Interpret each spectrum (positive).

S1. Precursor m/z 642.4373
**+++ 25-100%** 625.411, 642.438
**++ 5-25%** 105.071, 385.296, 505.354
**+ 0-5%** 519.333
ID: Best ion formula, uncertain: C38H60NO7+. Estimated probability 0.51. Elutes at 4.9 min.
Ranked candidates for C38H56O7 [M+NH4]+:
  0.10 CCCCCCCCCCCCCCCC(=O)OCC(O)C1OC(c2ccc(C)cc2)OC2COC(c3ccc(C)cc3)OC21 (in silico)
  0.90 other
Peaks:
  642.438 = precursor
  625.411 = C38H57O7+ (NH3 lost)
  505.354 = C30H49O6+
  385.296 = C22H41O5+
  105.071 = C8H9+

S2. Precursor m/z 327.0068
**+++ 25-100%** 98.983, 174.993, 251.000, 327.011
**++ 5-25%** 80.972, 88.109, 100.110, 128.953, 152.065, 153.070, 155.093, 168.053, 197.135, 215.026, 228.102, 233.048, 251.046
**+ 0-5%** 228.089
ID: No formula scored well. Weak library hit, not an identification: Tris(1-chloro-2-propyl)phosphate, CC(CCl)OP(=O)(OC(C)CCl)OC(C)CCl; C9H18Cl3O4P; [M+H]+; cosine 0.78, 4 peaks. Elutes at 4.9 min.

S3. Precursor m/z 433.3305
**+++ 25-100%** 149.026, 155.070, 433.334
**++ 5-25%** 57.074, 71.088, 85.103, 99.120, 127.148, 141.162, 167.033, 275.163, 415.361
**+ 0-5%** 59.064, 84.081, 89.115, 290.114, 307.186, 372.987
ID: Ion formula C27H45O4+; adduct and structure open. A better scan would help confirm this. Elutes at 4.9 min.

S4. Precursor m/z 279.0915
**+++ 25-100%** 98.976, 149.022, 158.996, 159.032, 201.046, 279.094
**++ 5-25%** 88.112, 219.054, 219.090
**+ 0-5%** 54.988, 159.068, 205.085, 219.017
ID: Likely metal adduct ion. Estimated probability 0.56. Elutes at 5.0 min.

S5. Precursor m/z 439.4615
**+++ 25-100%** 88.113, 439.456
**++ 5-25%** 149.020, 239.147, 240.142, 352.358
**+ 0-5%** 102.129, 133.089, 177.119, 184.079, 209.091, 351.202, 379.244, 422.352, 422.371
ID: By mass alone: 88.113 C5H14N+. Ranked ion formulas (unconfirmed): C28H59N2O+ 0.20. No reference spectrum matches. Elutes at 5.1 min.

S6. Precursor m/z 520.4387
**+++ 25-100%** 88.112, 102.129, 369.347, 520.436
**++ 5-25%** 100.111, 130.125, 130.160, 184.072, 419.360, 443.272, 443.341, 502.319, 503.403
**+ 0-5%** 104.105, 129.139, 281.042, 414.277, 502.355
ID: By mass alone: 130.160 C8H20N+, 100.111 C6H14N+, 88.112 C5H14N+. Ranked ion formulas (unconfirmed): C29H62NO4S+ 0.08. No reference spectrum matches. Elutes at 5.1 min.

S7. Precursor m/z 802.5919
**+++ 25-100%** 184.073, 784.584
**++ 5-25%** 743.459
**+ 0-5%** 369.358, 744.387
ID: Likely the lipid PC 36:2;O (C44H84NO9P, [M+H]+). A better scan would help confirm this. Estimated probability 0.72. Elutes at 5.1 min.
Peaks:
  784.584 = C44H83NO8P+ (H2O lost)
  184.073 = C5H15NO4P+

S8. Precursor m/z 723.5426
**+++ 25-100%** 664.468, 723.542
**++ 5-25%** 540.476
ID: A weak lead: SM 34:2;O2, C39H77N2O6P, [M+Na]+. Estimated probability 0.56. Elutes at 5.3 min.
Peaks:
  723.542 = precursor
  664.468 = C36H68NNaO6P+ (C3H9N lost)

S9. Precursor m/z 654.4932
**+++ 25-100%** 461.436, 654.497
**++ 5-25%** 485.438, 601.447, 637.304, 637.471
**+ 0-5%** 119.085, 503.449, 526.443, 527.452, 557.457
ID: Ion C37H68NO8+, likely [M+NH4]+ of C37H64O8; structure open. Estimated probability 0.77. Elutes at 5.4 min.
Peaks:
  654.497 = precursor
  637.471 = C37H65O8+ (NH3 lost)
  601.447 = C37H61O6+ (2 H2O + NH3 lost)
  485.438 = C33H57O2+
  461.436 = C31H57O2+

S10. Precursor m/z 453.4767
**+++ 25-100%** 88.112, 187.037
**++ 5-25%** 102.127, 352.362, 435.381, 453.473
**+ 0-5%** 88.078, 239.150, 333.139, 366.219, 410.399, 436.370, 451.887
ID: By mass alone: 102.127 C6H16N+, 88.112 C5H14N+. No formula scored well. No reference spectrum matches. Elutes at 5.4 min.

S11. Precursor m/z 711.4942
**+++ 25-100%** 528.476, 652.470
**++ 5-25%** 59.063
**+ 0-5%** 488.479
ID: Best ion formula, uncertain: C42H67N2O7+. Another ion of the same compound would help confirm this. Estimated probability 0.82. Elutes at 5.4 min.
Peaks:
  528.476 = C35H62NO2+

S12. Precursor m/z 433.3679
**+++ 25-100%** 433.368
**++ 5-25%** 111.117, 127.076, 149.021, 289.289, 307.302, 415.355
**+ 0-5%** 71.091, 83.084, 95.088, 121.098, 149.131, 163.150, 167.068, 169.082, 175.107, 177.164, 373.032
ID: Losses from the precursor: H2O to 415.355. Ranked ion formulas (unconfirmed): C28H49O3+ 0.86. Under C28H49O3+: fragments: 415.355 C28H47O2+, 307.302 C21H39O+, 289.289 C21H37+, 177.164 C13H21+, 127.076 C7H11O2+, 111.117 C8H15+. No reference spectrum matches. Elutes at 5.5 min.

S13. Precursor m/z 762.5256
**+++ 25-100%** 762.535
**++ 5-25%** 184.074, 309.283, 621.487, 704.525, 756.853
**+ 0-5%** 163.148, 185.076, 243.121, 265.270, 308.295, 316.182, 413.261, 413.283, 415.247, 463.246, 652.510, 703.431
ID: Best ion formula, uncertain: C40H77NO10P+. Likely class: Glycerophospholipids. Estimated probability 0.73. Elutes at 5.5 min.
Peaks:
  762.535 = precursor
  704.525 = C38H75NO8P+ (C2H2O2 lost)
  621.487 = C34H70O7P+
  463.246 = C22H40O8P+
  308.295 = C20H38NO+
  184.074 = C5H15NO4P+
  163.148 = C12H19+

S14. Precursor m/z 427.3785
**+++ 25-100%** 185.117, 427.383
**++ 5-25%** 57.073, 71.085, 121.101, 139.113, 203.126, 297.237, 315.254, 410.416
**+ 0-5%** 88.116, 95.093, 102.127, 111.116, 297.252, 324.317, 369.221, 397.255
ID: Ranked ion formulas (unconfirmed): C26H51O4+ 0.85. Top candidate: [M+H]+ of C26H50O4. Under C26H51O4+: fragments: 315.254 C18H35O4+, 185.117 C10H17O3+, 139.113 C9H15O+, 121.101 C9H13+, 71.085 C5H11+. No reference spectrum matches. Elutes at 5.5 min.

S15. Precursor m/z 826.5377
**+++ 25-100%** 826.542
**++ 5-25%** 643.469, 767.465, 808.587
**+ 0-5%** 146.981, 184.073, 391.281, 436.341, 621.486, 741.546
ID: Ion formula C46H78NNaO8P+; adduct and structure open. Estimated probability 0.99. Elutes at 5.5 min.
Peaks:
  826.542 = precursor
  767.465 = C43H69NaO8P+ (C3H9N lost)

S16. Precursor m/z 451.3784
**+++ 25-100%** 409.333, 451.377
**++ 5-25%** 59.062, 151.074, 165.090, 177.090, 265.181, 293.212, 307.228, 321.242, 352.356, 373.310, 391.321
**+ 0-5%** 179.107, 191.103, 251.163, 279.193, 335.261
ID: Losses from the precursor: C3H6 to 409.333. No formula scored well. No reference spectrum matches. Elutes at 5.6 min.

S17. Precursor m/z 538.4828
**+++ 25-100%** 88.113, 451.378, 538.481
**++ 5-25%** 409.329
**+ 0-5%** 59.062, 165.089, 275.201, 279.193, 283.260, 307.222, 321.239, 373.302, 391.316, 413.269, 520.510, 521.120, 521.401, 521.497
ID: Ranked ion formulas (unconfirmed): C33H64NO4+ 0.60. Under C33H64NO4+: assigned ions: 451.378 C28H51O4+, 409.329 C25H45O4+, 275.201 C18H27O2+. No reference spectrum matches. Elutes at 5.6 min.

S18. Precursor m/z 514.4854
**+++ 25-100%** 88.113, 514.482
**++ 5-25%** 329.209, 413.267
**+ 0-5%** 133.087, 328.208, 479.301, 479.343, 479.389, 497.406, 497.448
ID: By mass alone: 88.113 C5H14N+. Ranked ion formulas (unconfirmed): C31H64NO4+ 0.50. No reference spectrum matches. Elutes at 5.6 min.

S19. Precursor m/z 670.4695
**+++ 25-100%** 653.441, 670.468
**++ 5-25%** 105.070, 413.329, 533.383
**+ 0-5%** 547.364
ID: [M+NH4]+ of C40H60O7; a weak lead is CCCCCCCCCCCCCCCCCC(=O)OCC(O)C1OC(c2ccc(C)cc2)OC2COC(c3ccc(C)cc3)OC21 or something close to it. Estimated probability 0.59. Elutes at 5.7 min.
Ranked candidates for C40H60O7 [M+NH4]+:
  0.59 CCCCCCCCCCCCCCCCCC(=O)OCC(O)C1OC(c2ccc(C)cc2)OC2COC(c3ccc(C)cc3)OC21
  0.41 other
Peaks:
  670.468 = precursor
  653.441 = C40H61O7+ (NH3 lost)
  533.383 = C32H53O6+
  105.070 = C8H9+

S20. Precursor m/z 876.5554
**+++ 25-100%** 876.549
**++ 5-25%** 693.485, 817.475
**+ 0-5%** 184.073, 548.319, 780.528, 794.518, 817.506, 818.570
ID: Ion C50H80NNaO8P+, likely [M+Na]+ of C50H80NO8P; structure open. Estimated probability 0.89. Elutes at 5.7 min.
Peaks:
  876.549 = precursor
  817.475 = C47H71NaO8P+ (C3H9N lost)
  794.518 = C47H73NO7P+ (C3H7NaO lost)

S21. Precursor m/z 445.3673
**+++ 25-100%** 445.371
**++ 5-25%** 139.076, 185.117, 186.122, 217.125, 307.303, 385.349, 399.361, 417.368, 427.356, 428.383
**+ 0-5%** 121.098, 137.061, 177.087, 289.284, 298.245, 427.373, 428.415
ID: Ion formula C29H49O3+; adduct and structure open. A better scan would help confirm this. Elutes at 5.8 min.

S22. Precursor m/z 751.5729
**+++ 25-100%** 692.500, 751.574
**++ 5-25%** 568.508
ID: [M+Na]+ of SM 36:2;O2, C41H81N2O6P. Estimated probability 0.96. Elutes at 6.0 min.
Peaks:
  751.574 = precursor
  692.500 = C38H72NNaO6P+ (C3H9N lost)

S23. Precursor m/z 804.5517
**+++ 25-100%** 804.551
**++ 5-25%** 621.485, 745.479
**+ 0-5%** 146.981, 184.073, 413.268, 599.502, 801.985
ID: Ion C44H80NNaO8P+, likely [M+Na]+ of C44H80NO8P; structure open. Estimated probability 0.74. Elutes at 6.0 min.
Peaks:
  804.551 = precursor
  745.479 = C41H71NaO8P+ (C3H9N lost)
  146.981 = C2H5NaO4P+

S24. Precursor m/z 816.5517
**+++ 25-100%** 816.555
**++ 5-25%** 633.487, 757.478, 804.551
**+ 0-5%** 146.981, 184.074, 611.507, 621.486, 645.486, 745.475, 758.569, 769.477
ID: Ion C45H80NNaO8P+, likely [M+Na]+ of C45H80NO8P; structure open. Likely class: Glycerophospholipids. Estimated probability 0.86. Elutes at 6.0 min.
Peaks:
  816.555 = precursor
  757.478 = C42H71NaO8P+ (C3H9N lost)
  745.475 = C41H71NaO8P+ (C4H9N lost)

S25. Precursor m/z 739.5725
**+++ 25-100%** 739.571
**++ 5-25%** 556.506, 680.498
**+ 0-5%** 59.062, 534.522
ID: Ion C40H81N2NaO6P+, likely [M+Na]+ of C40H81N2O6P; structure open. Estimated probability 0.89. Elutes at 6.1 min.
Peaks:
  739.571 = precursor
  680.498 = C37H72NNaO6P+ (C3H9N lost)

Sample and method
Sample origin: Rattus norvegicus
Study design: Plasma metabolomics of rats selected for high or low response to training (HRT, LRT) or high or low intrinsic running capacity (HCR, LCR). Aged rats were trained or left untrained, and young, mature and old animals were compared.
Material: plasma
Method: RP LC-QTOF
Project: Metabolomics Workbench ST000759 - GNPS - Age and exercise effect on metabolomics in rats
MassIVE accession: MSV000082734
